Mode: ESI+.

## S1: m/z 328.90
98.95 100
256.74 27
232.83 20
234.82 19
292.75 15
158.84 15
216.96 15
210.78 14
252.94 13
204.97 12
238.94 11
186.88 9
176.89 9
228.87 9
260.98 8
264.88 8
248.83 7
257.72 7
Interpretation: Likely inorganic or metal-containing ion. RT 321 s.

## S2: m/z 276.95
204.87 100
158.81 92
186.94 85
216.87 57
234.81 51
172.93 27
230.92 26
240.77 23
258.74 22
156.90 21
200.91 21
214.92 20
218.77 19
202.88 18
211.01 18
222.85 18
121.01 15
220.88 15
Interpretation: Likely inorganic or metal-containing ion. RT 321 s.

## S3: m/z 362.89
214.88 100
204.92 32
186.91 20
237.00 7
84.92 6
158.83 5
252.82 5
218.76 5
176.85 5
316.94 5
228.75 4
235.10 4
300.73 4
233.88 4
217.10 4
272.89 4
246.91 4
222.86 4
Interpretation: Likely inorganic or metal-containing ion. RT 322 s.

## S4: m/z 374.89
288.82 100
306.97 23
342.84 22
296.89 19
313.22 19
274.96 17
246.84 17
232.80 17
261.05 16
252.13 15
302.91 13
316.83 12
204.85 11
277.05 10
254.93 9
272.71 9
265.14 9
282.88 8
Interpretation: Likely inorganic or metal-containing ion. RT 322 s.

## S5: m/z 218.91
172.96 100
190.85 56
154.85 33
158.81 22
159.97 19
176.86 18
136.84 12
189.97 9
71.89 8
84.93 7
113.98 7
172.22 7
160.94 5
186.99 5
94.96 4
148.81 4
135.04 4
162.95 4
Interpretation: Likely inorganic or metal-containing ion. RT 323 s.

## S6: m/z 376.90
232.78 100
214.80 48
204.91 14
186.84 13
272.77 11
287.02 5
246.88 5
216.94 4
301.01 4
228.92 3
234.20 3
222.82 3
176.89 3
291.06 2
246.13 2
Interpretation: Likely inorganic or metal-containing ion. RT 323 s.

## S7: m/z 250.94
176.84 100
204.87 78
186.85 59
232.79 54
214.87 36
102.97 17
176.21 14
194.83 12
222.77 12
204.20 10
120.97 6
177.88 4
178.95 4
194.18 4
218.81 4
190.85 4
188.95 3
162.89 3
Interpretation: Likely inorganic or metal-containing ion. RT 323 s.

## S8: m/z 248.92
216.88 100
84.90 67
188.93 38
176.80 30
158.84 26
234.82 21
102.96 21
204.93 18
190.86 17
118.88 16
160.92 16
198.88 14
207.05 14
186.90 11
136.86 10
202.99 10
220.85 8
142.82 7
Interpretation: Likely inorganic or metal-containing ion. RT 324 s.

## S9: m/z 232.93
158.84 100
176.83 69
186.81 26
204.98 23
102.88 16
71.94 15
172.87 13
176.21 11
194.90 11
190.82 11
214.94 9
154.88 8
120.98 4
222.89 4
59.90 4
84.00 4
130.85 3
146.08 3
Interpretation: Likely inorganic or metal-containing ion. RT 325 s.

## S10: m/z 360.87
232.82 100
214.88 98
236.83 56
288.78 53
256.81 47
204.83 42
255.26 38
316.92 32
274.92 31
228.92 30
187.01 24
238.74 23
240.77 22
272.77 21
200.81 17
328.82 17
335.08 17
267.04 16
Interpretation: Likely inorganic or metal-containing ion. RT 326 s.

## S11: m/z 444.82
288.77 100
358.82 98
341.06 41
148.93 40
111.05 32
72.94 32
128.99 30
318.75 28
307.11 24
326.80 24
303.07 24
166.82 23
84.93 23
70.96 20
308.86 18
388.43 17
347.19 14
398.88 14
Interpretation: Likely inorganic or metal-containing ion. RT 326 s.

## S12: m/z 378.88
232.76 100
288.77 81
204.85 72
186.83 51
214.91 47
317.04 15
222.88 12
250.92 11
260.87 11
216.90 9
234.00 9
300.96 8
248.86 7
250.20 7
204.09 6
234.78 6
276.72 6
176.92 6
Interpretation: Likely inorganic or metal-containing ion. RT 326 s.

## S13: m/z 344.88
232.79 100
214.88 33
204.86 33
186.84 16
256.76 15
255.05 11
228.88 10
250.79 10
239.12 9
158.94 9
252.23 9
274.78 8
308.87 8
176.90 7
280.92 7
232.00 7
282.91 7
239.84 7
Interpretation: Likely inorganic or metal-containing ion. RT 327 s.

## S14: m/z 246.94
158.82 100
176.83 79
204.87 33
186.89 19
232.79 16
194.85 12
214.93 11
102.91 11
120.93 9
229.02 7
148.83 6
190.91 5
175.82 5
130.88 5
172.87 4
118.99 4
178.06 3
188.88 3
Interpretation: Likely inorganic or metal-containing ion. RT 327 s.

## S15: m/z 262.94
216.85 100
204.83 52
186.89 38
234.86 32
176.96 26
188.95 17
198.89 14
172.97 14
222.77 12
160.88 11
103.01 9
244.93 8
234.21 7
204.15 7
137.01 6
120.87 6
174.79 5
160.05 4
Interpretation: Likely inorganic or metal-containing ion. RT 328 s.

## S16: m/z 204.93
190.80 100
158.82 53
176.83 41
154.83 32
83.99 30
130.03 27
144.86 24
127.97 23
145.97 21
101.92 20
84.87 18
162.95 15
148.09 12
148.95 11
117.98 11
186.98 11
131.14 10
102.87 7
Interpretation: Likely inorganic or metal-containing ion. RT 328 s.

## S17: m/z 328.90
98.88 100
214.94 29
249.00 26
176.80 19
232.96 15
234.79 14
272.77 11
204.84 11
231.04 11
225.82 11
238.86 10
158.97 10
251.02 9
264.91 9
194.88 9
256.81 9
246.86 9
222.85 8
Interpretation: Likely inorganic or metal-containing ion. RT 328 s.

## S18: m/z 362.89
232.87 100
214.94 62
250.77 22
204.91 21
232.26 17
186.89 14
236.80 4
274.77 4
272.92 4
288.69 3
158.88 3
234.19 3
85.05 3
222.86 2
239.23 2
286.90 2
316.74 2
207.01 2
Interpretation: Likely inorganic or metal-containing ion. RT 330 s.

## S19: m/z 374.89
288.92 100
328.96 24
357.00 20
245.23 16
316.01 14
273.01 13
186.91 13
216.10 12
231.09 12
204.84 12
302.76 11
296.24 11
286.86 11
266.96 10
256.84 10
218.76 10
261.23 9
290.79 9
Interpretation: Likely inorganic or metal-containing ion. RT 330 s.

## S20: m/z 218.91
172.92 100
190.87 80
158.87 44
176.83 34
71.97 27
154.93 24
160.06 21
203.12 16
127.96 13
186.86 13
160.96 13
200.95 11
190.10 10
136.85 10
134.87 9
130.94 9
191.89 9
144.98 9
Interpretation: Likely inorganic or metal-containing ion. RT 330 s.

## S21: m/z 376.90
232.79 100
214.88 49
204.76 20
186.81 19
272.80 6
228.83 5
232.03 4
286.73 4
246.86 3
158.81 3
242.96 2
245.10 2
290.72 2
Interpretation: Likely inorganic or metal-containing ion. RT 330 s.

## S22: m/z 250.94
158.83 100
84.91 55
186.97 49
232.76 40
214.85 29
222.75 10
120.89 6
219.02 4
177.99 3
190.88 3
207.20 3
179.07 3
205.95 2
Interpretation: Likely inorganic or metal-containing ion. RT 330 s.

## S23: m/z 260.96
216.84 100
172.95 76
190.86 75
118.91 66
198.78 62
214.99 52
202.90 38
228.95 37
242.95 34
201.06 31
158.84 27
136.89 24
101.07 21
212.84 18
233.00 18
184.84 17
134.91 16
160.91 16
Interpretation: Likely inorganic or metal-containing ion. RT 331 s.

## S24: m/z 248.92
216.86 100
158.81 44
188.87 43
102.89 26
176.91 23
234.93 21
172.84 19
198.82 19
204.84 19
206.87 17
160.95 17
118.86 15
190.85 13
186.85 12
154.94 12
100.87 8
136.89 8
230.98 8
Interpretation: Likely inorganic or metal-containing ion. RT 331 s.

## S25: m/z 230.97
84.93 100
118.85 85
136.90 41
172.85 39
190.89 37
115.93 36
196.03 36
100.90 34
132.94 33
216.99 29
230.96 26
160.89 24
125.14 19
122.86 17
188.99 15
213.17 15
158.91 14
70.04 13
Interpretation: Likely inorganic or metal-containing ion. RT 331 s.

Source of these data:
Source given for the study: grassland soil
Mass spectrometer: Orbitrap Fusion
Preparation in this study: Soil extracted with water; analysed by LC-MS on an Orbitrap Fusion.
Study design: Water extract of grassland soil from a prairie biological station was analysed by LC-MS as a tutorial dataset.
Method: Orbitrap Fusion
Material: soil
Setting: prairie grassland
Extract: water
Dataset: Konza Prairie soil LCMS analysis
